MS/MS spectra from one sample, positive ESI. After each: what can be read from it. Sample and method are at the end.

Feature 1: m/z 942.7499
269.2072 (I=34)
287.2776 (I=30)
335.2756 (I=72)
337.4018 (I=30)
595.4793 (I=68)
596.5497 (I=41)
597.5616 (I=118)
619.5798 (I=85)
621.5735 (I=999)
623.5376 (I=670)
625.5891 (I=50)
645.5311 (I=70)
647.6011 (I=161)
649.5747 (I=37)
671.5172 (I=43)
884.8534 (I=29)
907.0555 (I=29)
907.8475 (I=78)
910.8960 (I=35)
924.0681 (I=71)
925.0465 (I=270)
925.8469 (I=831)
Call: Best ion formula, uncertain: C61H100NO6+. This scan alone may not settle the call. Retention 26.3 min.

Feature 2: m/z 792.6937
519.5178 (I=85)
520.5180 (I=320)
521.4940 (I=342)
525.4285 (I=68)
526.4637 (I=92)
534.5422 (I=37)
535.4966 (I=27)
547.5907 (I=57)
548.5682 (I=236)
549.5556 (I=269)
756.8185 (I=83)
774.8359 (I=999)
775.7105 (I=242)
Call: Best ion formula, uncertain: C49H92NO6+. What was isolated is the M+2 isotope of that ion. Retention 26.3 min.

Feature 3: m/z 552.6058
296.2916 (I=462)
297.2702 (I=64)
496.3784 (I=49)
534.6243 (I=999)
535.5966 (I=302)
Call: Best ion formula, uncertain: C37H78NO+. This scan alone may not settle the call. Retention 26.3 min.

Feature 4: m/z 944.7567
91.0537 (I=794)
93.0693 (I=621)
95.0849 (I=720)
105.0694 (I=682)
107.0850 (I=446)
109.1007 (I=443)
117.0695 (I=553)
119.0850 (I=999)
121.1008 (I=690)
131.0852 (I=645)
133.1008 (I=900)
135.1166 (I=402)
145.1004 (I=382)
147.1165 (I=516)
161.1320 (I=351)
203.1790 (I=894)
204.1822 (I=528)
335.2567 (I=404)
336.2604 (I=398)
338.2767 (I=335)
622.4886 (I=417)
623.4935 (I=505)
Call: Best ion formula, uncertain: C61H100NO6+. Retention 26.4 min.

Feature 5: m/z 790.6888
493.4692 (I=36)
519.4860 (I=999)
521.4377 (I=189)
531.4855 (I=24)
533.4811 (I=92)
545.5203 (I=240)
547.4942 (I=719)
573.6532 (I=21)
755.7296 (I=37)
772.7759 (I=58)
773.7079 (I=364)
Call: Best ion formula, uncertain: C49H92NO6+. Retention 26.4 min.

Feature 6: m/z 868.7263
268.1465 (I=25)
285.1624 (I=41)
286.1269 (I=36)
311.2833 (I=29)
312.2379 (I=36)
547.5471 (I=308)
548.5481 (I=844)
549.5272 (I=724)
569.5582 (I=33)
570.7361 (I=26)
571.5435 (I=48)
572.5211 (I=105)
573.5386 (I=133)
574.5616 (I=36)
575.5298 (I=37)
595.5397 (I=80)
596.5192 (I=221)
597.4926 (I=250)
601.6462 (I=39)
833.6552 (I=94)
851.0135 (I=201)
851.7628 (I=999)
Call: Best ion formula, uncertain: C55H96NO6+. What was isolated is the M+2 isotope of that ion. Retention 26.4 min.

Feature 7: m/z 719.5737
95.0850 (I=95) C7H11+
107.0850 (I=44) C8H11+
109.1007 (I=108) C8H13+
121.1007 (I=64) C9H13+
123.1164 (I=84) C9H15+
135.1165 (I=65) C10H15+
137.1322 (I=54) C10H17+
147.1164 (I=46) C11H15+
149.1320 (I=71) C11H17+
159.1163 (I=43) C12H15+
161.1320 (I=46) C12H17+
163.1477 (I=52) C12H19+
175.1476 (I=39) C13H19+
187.0749 (I=551) C12H11O2+
203.1787 (I=51) C15H23+
215.1788 (I=38) C16H23+
225.0904 (I=88) C15H13O2+
227.1061 (I=61) C15H15O2+
271.2407 (I=42) C20H31+
533.5068 (I=39) C39H65+
595.4504 (I=39) C42H59O2+
719.5731 (I=999) C51H75O2+ (precursor)
Call: Ion C51H75O2+, likely [M+H]+ of C51H74O2; structure open. Retention 26.4 min.
Ranked candidates for C51H74O2 [M+H]+: CC(C)=CCCC(C)=CCCC(C)=CCCC(C)=CCCC(C)=CCCC(C)=CCCC(C)=CCCC(C)CCC1=C(C)C(=O)c2ccccc2C1=O: 29%; something else: 71%

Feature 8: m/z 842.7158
521.5350 (I=40)
522.5483 (I=104)
523.5188 (I=91)
545.5092 (I=28)
547.5587 (I=30)
559.5081 (I=999) C37H67O3+
560.2984 (I=30)
571.4788 (I=664)
572.3596 (I=22)
573.6195 (I=25)
575.5922 (I=25)
576.5553 (I=46)
577.5609 (I=63)
597.5255 (I=22)
807.7579 (I=46)
823.9351 (I=21)
824.8634 (I=187)
825.7552 (I=574)
Call: Best ion formula, uncertain: C53H96NO6+. This scan alone may not settle the call. Retention 26.4 min.

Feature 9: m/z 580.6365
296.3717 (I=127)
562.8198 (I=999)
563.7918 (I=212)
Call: Likely inorganic or metal-containing ion. This scan alone may not settle the call. Retention 26.4 min.

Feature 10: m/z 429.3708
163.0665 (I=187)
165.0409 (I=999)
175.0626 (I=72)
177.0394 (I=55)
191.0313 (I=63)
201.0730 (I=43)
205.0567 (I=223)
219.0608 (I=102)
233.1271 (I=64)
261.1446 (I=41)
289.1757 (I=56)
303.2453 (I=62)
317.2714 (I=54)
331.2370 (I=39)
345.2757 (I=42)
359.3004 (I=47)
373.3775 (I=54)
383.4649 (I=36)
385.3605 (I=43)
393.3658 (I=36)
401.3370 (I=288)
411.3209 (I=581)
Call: Composition C29H49O2+; not identified further. This scan alone may not settle the call. Much of the strong signal is not assigned to this ion. Retention 26.4 min.

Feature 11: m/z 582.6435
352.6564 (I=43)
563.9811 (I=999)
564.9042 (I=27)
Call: Likely inorganic or metal-containing ion. Retention 26.5 min.

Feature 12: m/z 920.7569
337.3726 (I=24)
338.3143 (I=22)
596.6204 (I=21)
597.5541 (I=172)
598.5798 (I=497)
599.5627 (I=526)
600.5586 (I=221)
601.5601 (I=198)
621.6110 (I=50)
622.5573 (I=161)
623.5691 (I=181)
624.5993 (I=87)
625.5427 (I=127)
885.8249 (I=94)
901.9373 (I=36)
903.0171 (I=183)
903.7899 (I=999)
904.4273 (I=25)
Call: Best ion formula, uncertain: C59H100NO6+. What was isolated is the M+2 isotope of that ion. Retention 26.5 min.

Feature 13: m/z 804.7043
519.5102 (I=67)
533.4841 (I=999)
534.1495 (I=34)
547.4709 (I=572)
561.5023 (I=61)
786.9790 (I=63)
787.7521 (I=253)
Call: Composition C50H94NO6+; not identified further. This scan alone may not settle the call. Retention 26.5 min.

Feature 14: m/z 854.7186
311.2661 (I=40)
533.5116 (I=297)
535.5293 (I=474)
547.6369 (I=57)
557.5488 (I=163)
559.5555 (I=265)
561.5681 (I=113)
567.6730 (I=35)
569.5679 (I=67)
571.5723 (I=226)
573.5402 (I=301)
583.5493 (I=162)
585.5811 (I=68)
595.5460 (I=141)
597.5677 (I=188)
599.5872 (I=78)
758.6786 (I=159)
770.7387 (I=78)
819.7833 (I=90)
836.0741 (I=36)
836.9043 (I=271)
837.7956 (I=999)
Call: Best ion formula, uncertain: C54H96NO6+. Retention 26.5 min.

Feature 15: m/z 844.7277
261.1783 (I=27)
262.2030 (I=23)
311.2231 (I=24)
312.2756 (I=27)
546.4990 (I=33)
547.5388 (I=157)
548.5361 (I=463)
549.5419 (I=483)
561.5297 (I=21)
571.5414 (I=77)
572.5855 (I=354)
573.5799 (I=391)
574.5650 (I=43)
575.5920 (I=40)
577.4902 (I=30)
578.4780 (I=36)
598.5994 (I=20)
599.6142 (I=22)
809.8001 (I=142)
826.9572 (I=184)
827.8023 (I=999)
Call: Composition C53H96NO6+; not identified further. What was isolated is the M+2 isotope of that ion. Retention 26.6 min.

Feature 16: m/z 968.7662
269.1836 (I=36)
287.1694 (I=30)
361.2714 (I=120) C23H37O3+
623.5694 (I=27)
647.5436 (I=999) C40H73NO5+•
649.5608 (I=67)
933.8061 (I=26)
951.0899 (I=31)
951.7907 (I=276)
Call: Best ion formula, uncertain: C63H102NO6+. Retention 26.6 min.

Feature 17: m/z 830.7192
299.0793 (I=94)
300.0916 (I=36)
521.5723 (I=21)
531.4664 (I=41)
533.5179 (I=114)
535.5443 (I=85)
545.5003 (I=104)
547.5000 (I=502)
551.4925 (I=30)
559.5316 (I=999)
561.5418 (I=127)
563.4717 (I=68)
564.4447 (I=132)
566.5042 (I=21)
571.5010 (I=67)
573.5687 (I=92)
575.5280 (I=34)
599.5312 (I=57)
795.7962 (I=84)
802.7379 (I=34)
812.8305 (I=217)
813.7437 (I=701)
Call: Best ion formula, uncertain: C52H96NO6+. Retention 26.7 min.

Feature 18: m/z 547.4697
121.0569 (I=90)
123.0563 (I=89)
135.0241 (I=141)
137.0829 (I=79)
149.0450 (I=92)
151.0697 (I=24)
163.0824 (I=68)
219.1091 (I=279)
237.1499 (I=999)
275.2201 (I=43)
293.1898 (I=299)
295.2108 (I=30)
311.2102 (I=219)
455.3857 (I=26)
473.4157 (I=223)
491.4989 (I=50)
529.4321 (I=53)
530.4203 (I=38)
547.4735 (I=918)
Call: Composition C35H63O4+; not identified further. This scan alone may not settle the call. Retention 26.8 min.

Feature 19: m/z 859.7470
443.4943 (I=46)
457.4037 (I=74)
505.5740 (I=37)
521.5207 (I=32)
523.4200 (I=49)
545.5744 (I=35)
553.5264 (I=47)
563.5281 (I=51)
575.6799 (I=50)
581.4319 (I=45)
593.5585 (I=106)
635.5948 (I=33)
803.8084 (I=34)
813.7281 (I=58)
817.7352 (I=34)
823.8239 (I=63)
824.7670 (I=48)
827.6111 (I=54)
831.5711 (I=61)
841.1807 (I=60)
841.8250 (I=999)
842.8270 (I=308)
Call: Best ion formula, uncertain: C53H99N2O6+. This ion alone may not settle the call. Retention 26.8 min.

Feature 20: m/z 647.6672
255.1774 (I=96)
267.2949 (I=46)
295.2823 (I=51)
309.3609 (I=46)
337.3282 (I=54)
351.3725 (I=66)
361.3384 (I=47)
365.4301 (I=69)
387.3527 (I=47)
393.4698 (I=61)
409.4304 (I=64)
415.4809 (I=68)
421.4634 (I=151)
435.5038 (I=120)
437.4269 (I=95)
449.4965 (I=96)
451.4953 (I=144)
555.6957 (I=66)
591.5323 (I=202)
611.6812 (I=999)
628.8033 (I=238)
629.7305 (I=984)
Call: Best ion formula, uncertain: C44H87O2+. This scan alone may not settle the call. Much of the strong signal is not assigned to this ion. Retention 26.9 min.

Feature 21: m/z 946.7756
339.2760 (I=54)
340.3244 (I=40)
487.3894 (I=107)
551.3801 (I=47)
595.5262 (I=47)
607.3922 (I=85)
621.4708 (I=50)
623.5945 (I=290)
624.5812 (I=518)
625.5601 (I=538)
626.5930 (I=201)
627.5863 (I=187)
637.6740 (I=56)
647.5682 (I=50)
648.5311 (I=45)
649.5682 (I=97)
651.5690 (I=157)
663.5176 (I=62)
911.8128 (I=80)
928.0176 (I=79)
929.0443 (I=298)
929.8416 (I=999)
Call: Best ion formula, uncertain: C61H102NO6+. What was isolated is the M+2 isotope of that ion. Retention 26.9 min.

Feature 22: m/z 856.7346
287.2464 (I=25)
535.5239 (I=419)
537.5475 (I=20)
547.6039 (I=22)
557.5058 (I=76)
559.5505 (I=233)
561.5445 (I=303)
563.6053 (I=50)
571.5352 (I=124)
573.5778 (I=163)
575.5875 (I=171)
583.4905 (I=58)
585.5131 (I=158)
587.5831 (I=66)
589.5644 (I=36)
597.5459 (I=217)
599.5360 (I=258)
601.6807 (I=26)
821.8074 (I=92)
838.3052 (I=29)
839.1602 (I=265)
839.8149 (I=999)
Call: Best ion formula, uncertain: C54H98NO6+. Retention 26.9 min.

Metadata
Source given for the study: soil microbial community
Acquired on: LTQ Orbitrap Velos Pro
Study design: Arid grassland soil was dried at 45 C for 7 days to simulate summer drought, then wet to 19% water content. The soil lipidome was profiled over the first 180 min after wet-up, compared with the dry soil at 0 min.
Sample: time: 0 min after wet-up; material: arid grassland soil; treatment: dry soil, no rewetting; method: LC-MS/MS positive mode, reversed-phase lipidomics
Study: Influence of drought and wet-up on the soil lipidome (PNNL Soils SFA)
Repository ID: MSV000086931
